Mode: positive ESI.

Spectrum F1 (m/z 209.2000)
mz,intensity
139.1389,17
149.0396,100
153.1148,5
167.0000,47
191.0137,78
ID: Tentative composition C13H25N2+. This scan alone may not settle the call. Much of the strong signal is not assigned to this ion. RT 1772 s.

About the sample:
Source: Homo sapiens
MS platform: LTQ Velos ETD
Study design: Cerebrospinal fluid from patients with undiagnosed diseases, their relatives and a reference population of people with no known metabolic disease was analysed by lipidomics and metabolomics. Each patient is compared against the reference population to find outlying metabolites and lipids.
Method: LC-MS/MS lipidomics, positive mode
Material: cerebrospinal fluid
Clinical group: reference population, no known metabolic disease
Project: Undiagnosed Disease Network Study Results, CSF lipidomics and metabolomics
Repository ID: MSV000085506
